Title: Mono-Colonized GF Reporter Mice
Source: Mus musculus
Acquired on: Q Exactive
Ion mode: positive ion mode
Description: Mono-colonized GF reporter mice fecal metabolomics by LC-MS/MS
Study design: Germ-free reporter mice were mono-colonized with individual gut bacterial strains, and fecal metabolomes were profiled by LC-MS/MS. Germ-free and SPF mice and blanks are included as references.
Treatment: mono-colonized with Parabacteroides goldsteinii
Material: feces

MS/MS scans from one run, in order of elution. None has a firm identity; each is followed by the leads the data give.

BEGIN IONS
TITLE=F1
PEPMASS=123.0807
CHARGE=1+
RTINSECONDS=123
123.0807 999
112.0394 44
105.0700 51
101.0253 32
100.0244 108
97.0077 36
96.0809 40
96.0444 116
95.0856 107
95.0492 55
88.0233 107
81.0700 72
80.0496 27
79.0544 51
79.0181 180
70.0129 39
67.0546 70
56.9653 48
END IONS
Composition C8H11O+; not identified further.

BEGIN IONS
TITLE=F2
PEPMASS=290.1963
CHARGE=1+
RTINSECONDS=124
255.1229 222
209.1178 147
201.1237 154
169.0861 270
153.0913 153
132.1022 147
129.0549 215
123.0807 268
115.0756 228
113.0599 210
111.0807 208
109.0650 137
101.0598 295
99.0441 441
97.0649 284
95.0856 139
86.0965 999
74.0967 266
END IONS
Ion formula probably C14H28NO5+.
Assigned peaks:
- 209.1178: C12H17O3+ loss of C2H11NO2
- 153.0913: C9H13O2+
- 129.0549: C6H9O3+
- 115.0756: C6H11O2+
- 113.0599: C6H9O2+
- 111.0807: C7H11O+
- 109.0650: C7H9O+
- 101.0598: C5H9O2+
- 99.0441: C5H7O2+
- 97.0649: C6H9O+
- 95.0856: C7H11+

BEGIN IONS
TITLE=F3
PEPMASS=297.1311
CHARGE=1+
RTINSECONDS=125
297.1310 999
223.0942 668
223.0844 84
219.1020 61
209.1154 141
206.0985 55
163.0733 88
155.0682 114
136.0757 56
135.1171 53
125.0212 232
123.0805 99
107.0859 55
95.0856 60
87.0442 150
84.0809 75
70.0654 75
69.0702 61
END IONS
Low-mass fragments fit 136.0757 C8H10NO+, 135.1171 C10H15+, 107.0859 C8H11+, 95.0856 C7H11+, 87.0442 C4H7O2+, 84.0809 C5H10N+, 70.0654 C4H8N+, 69.0702 C5H9+.

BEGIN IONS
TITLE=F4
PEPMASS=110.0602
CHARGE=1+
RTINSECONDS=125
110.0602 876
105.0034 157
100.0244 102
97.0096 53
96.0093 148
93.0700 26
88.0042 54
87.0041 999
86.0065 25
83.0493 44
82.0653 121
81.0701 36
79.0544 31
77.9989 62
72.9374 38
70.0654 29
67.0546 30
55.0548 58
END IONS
Composition C6H8NO+; not identified further. This scan alone may not settle the call. Much of the strong signal is not assigned to this ion.

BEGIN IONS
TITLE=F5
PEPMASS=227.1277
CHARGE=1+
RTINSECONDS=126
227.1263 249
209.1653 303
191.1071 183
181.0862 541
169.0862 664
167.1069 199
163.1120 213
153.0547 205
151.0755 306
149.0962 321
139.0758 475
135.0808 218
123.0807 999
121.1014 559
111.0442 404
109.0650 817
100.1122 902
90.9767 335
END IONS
Likely formula C12H18O4 ([M+H]+, ion C12H19O4+).
Assigned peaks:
- 227.1263: precursor
- 191.1071: C12H15O2+ loss of 2 H2O
- 181.0862: C10H13O3+ loss of C2H6O
- 169.0862: C9H13O3+ loss of C3H6O
- 167.1069: C10H15O2+ loss of C2H4O2
- 163.1120: C11H15O+ loss of CH2O2 + H2O
- 153.0547: C8H9O3+ loss of C4H10O
- 151.0755: C9H11O2+ loss of C3H8O2
- 149.0962: C10H13O+ loss of C2H6O3
- 139.0758: C8H11O2+ loss of C4H8O2
- 135.0808: C9H11O+ loss of C3H8O3
- 111.0442: C6H7O2+
- 109.0650: C7H9O+

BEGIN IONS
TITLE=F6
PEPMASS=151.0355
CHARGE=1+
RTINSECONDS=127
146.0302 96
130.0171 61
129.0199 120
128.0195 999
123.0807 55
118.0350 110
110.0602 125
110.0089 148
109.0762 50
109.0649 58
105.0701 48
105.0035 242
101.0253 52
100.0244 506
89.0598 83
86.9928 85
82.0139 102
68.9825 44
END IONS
Likely magnesium adduct ion: MgC5H7N2O2+.

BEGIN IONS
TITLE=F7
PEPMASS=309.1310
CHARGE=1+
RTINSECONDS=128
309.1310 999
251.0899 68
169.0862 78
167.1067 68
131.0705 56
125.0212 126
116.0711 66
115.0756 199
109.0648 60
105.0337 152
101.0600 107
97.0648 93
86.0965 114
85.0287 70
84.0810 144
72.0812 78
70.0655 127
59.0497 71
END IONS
Low-mass fragments fit 131.0705 C6H11O3+, 116.0711 C5H10NO2+, 115.0756 C6H11O2+, 109.0648 C7H9O+, 101.0600 C5H9O2+, 97.0648 C6H9O+, 86.0965 C5H12N+, 85.0287 C4H5O2+, 84.0810 C5H10N+, 72.0812 C4H10N+, 70.0655 C4H8N+, 59.0497 C3H7O+. Possible markers: 86.0965 (leucine or isoleucine immonium), 84.0810 (lysine or pipecolate immonium), 70.0655 (proline immonium).

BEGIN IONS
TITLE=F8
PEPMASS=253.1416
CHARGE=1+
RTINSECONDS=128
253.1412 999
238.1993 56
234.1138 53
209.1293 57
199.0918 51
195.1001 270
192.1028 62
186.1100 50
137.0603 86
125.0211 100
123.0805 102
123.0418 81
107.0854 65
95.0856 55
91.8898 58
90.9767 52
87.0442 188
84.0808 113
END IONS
Low-mass fragments fit 107.0854 C8H11+, 95.0856 C7H11+, 87.0442 C4H7O2+, 84.0808 C5H10N+. Possible markers: 84.0808 (lysine or pipecolate immonium).

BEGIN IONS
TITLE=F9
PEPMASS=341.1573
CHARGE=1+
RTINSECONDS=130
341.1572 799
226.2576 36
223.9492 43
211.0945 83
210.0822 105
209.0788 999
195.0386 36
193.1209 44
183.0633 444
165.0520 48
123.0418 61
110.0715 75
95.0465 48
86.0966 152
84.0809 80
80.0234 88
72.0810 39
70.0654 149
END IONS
Low-mass fragments fit 110.0715 C5H8N3+, 86.0966 C5H12N+, 84.0809 C5H10N+, 70.0654 C4H8N+. Possible markers: 86.0966 (leucine or isoleucine immonium). Ranked ion formulas (unconfirmed): C13H21N6O5+ (71% of fragment height).

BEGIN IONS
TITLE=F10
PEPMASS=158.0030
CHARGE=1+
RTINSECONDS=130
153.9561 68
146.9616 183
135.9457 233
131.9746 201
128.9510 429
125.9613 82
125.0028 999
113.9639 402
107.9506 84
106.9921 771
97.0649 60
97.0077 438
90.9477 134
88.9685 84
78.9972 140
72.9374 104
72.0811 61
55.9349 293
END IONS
Likely iron adduct ion: FeC5H10O2+. This scan alone may not settle the call.

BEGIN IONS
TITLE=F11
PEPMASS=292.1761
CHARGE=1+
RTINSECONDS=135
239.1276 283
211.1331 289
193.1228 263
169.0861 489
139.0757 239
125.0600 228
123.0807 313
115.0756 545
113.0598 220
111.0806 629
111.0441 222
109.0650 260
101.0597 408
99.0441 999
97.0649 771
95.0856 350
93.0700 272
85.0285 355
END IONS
Ion formula probably C13H26NO6+.
Assigned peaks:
- 239.1276: C13H19O4+ loss of 2 H2O + NH3
- 211.1331: C12H19O3+ loss of CH7NO3
- 193.1228: C12H17O2+ loss of CH9NO4
- 139.0757: C8H11O2+
- 125.0600: C7H9O2+
- 115.0756: C6H11O2+
- 113.0598: C6H9O2+
- 111.0806: C7H11O+
- 111.0441: C6H7O2+
- 109.0650: C7H9O+
- 101.0597: C5H9O2+
- 99.0441: C5H7O2+
- 97.0649: C6H9O+
- 95.0856: C7H11+
- 93.0700: C7H9+
- 85.0285: C4H5O2+

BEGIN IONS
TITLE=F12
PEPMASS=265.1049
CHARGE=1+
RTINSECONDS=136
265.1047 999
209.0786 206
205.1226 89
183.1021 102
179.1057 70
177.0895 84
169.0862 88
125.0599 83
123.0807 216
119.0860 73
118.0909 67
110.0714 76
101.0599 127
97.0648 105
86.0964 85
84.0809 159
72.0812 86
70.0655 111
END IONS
Precursor loses C3H2O3 to 179.1057. Low-mass fragments fit 125.0599 C7H9O2+, 119.0860 C9H11+, 110.0714 C5H8N3+, 101.0599 C5H9O2+, 97.0648 C6H9O+, 86.0964 C5H12N+, 84.0809 C5H10N+, 72.0812 C4H10N+, 70.0655 C4H8N+. Possible markers: 110.0714 (histidine immonium), 86.0964 (leucine or isoleucine immonium), 84.0809 (lysine or pipecolate immonium). Ranked ion formulas (unconfirmed): C10H13N6O3+ (86% of fragment height).

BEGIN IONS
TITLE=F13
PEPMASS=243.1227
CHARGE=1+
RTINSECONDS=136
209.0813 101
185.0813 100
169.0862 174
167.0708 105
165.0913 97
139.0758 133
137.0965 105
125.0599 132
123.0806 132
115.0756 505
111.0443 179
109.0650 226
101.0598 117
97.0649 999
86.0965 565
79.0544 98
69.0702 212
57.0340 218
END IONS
Precursor loses C6H10O4 to 97.0649. Low-mass fragments fit 167.0708 C9H11O3+, 139.0758 C8H11O2+, 137.0965 C9H13O+, 125.0599 C7H9O2+, 115.0756 C6H11O2+, 111.0443 C6H7O2+, 109.0650 C7H9O+, 101.0598 C5H9O2+, 97.0649 C6H9O+, 86.0965 C5H12N+, 79.0544 C6H7+, 69.0702 C5H9+, 57.0340 C3H5O+. Possible markers: 86.0965 (leucine or isoleucine immonium).

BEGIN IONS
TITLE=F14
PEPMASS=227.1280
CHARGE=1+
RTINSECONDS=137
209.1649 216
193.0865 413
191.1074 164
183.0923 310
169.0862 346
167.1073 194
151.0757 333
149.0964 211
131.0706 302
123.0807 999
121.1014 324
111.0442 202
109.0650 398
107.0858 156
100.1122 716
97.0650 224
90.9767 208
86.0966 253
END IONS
Precursor loses 2 H2O to 191.1074, C2H4O2 to 167.1073. Low-mass fragments fit 167.1073 C10H15O2+, 149.0964 C10H13O+, 131.0706 C6H11O3+, 111.0442 C6H7O2+, 109.0650 C7H9O+, 107.0858 C8H11+, 97.0650 C6H9O+, 86.0966 C5H12N+. Possible markers: 86.0966 (leucine or isoleucine immonium).

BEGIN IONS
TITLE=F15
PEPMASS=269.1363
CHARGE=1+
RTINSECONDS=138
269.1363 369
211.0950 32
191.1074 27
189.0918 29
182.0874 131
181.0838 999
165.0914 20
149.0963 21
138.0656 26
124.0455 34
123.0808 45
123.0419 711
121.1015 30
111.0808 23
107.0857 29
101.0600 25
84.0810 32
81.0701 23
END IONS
Ion formula probably C12H22NaO5+.
Assigned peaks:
- 269.1363: precursor
- 181.0838: C8H14NaO3+ loss of C4H8O2
- 123.0419: C5H8NaO2+
